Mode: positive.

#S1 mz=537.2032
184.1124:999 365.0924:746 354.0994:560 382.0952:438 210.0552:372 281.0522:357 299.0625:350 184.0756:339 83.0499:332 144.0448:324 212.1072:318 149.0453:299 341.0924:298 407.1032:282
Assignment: No annotation. Retention time: 44.3 min.

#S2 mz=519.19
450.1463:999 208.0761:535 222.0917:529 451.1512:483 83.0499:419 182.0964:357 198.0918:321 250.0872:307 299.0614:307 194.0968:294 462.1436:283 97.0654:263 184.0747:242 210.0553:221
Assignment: Likely calcium adduct ion: CaC17H38N3O10Cl+. Retention time: 44.1 min.

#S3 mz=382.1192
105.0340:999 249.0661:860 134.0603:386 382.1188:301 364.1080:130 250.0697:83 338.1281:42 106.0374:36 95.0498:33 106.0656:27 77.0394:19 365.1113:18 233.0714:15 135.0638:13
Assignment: Not annotated. Retention time: 44.4 min.

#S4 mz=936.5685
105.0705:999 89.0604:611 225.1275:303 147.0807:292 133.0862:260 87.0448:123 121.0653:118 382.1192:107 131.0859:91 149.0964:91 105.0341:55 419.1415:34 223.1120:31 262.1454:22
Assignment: Small ions: 149.0964 C10H13O+, 133.0862 C6H13O3+, 131.0859 C10H11+, 121.0653 C8H9O+, 105.0705 C8H9+. Possible markers: 133.0862 (polyethylene glycol unit). Retention time: 44.2 min.

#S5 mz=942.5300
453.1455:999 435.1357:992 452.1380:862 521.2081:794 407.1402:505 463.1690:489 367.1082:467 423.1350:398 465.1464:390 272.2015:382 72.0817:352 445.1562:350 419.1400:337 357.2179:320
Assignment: Unknown. Retention time: 44.2 min.

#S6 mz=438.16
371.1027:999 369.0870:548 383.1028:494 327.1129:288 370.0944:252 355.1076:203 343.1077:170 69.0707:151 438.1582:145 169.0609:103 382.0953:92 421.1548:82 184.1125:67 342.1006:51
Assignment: Small ions: 169.0609 C7H9N2O3+. Retention time: 44.4 min.

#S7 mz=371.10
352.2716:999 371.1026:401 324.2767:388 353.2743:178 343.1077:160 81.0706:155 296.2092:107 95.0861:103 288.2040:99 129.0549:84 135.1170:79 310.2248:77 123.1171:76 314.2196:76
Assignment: Small ions: 135.1170 C10H15+, 129.0549 C6H9O3+, 123.1171 C9H15+, 95.0861 C7H11+. Retention time: 44.4 min.

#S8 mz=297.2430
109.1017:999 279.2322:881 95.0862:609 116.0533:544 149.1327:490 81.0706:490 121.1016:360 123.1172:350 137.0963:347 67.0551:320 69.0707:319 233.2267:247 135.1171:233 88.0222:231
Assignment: Small ions: 149.1327 C11H17+, 137.0963 C9H13O+, 135.1171 C10H15+, 123.1172 C9H15+, 121.1016 C9H13+, 109.1017 C8H13+, 95.0862 C7H11+. Retention time: 44.3 min.

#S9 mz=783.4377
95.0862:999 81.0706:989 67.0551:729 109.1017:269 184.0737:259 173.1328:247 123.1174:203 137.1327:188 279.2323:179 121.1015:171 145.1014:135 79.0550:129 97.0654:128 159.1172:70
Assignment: Small ions: 173.1328 C13H17+, 159.1172 C12H15+, 145.1014 C11H13+, 137.1327 C10H17+, 123.1174 C9H15+, 121.1015 C9H13+, 109.1017 C8H13+, 97.0654 C6H9O+, 95.0862 C7H11+. Retention time: 44.3 min.

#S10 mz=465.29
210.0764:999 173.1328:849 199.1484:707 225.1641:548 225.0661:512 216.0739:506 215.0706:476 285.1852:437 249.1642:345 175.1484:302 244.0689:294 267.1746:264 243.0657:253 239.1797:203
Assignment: Small ions: 173.1328 C13H17+. Retention time: 44.2 min.

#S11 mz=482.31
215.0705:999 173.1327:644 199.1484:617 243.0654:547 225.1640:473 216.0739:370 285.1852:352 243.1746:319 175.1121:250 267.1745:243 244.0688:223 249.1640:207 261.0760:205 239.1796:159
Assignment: Small ions: 173.1327 C13H17+. Retention time: 44.3 min.

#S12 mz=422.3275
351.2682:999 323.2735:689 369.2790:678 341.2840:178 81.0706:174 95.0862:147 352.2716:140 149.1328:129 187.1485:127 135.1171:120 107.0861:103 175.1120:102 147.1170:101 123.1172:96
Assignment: Small ions: 149.1328 C11H17+, 147.1170 C11H15+, 135.1171 C10H15+, 123.1172 C9H15+, 107.0861 C8H11+, 95.0862 C7H11+. Retention time: 44.3 min.

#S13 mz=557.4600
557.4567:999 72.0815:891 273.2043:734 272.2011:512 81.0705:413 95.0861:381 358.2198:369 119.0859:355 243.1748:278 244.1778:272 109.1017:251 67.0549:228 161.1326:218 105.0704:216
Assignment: Small ions: 161.1326 C12H17+, 119.0859 C9H11+, 109.1017 C8H13+, 105.0704 C8H9+, 95.0861 C7H11+, 81.0705 C6H9+. Retention time: 44.4 min.

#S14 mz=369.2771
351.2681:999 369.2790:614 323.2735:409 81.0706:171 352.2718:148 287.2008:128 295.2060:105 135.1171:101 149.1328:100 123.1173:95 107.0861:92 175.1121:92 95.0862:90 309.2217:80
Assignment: Small ions: 149.1328 C11H17+, 135.1171 C10H15+, 123.1173 C9H15+, 107.0861 C8H11+, 95.0862 C7H11+. Retention time: 44.4 min.

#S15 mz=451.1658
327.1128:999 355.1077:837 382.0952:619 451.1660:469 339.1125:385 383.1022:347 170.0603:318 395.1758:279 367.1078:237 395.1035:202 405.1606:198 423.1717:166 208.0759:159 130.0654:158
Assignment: Small ions: 130.0654 C9H8N+. Possible markers: 130.0654 (indole methylene). Retention time: 44.5 min.

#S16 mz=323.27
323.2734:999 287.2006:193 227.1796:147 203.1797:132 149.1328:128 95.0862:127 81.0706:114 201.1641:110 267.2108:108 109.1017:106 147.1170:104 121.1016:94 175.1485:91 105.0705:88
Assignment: Small ions: 149.1328 C11H17+, 147.1170 C11H15+, 121.1016 C9H13+, 109.1017 C8H13+, 105.0705 C8H9+, 95.0862 C7H11+. Retention time: 44.3 min.

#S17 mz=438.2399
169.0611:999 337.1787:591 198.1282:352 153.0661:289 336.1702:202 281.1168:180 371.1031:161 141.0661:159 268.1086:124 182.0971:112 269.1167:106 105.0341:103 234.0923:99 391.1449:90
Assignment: Small ions: 169.0611 C7H9N2O3+, 153.0661 C7H9N2O2+, 141.0661 C6H9N2O2+. Retention time: 44.1 min.

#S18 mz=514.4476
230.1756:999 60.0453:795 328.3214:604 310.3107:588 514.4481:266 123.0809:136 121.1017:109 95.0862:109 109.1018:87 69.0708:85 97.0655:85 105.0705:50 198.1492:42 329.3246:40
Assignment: Small ions: 123.0809 C8H11O+, 121.1017 C9H13+, 109.1018 C8H13+, 97.0655 C6H9O+, 95.0862 C7H11+. Retention time: 44.3 min.

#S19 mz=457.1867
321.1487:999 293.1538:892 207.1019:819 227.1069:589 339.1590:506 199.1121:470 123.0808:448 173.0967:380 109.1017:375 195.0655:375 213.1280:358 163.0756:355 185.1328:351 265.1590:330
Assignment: Small ions: 123.0808 C8H11O+, 109.1017 C8H13+. Retention time: 44.4 min.

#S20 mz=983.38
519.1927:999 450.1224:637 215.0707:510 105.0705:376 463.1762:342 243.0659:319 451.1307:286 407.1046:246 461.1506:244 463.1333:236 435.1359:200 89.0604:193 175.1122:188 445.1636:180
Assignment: Small ions: 105.0705 C8H9+. Retention time: 44.2 min.

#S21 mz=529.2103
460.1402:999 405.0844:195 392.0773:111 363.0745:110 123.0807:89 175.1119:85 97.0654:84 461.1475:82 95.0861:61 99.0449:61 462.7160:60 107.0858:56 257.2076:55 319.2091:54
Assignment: Small ions: 123.0807 C8H11O+, 107.0858 C8H11+, 97.0654 C6H9O+, 95.0861 C7H11+. Retention time: 44.5 min.

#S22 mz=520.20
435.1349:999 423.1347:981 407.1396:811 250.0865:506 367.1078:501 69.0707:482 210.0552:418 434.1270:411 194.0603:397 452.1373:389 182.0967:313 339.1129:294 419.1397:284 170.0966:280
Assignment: Small ions: 170.0966 C12H12N+. Retention time: 44.2 min.

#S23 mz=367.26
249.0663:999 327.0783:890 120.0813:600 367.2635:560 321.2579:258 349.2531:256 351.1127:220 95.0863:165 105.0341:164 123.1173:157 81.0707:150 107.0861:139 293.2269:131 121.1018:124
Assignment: Small ions: 123.1173 C9H15+, 121.1018 C9H13+, 120.0813 C8H10N+, 107.0861 C8H11+. Possible markers: 120.0813 (phenylalanine immonium). Retention time: 44.1 min.

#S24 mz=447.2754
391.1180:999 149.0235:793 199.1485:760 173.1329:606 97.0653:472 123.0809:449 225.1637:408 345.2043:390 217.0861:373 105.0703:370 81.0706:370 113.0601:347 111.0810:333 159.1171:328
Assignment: Small ions: 173.1329 C13H17+, 159.1171 C12H15+, 123.0809 C8H11O+, 113.0601 C6H9O2+, 111.0810 C7H11O+, 105.0703 C8H9+, 97.0653 C6H9O+. Retention time: 44.3 min.

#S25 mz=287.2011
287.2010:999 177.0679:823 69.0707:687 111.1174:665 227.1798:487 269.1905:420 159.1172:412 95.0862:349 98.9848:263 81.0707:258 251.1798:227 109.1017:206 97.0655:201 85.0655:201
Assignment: Small ions: 159.1172 C12H15+, 111.1174 C8H15+, 109.1017 C8H13+, 95.0862 C7H11+. Retention time: 44.1 min.

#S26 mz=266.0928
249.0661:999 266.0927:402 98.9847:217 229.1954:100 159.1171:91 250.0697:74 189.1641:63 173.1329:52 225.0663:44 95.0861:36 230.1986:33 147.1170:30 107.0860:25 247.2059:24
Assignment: Small ions: 173.1329 C13H17+, 159.1171 C12H15+. Retention time: 44.4 min.

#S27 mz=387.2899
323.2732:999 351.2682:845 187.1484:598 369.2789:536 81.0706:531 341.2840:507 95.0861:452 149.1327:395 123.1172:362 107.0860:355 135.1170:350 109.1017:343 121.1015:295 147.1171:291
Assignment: Small ions: 149.1327 C11H17+, 147.1171 C11H15+, 135.1170 C10H15+, 123.1172 C9H15+, 121.1015 C9H13+, 109.1017 C8H13+, 107.0860 C8H11+, 95.0861 C7H11+. Retention time: 44.4 min.

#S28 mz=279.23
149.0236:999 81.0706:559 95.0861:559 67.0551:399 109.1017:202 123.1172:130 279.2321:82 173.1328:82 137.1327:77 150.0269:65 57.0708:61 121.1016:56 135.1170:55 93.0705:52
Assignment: Unknown. Retention time: 44.3 min.

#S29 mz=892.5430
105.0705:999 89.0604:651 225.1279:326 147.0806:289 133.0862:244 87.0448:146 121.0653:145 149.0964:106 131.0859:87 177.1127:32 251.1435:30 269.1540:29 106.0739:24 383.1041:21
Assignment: Small ions: 149.0964 C10H13O+, 133.0862 C6H13O3+, 131.0859 C10H11+, 121.0653 C8H9O+, 105.0705 C8H9+. Possible markers: 133.0862 (polyethylene glycol unit). Retention time: 44.3 min.

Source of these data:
Organism: Aspergillus terreus
Acquired on: Q Exactive
Study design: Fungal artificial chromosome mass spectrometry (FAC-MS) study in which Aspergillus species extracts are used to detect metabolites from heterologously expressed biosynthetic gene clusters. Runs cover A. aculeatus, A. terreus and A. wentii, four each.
Study: FAC-MS A terreus
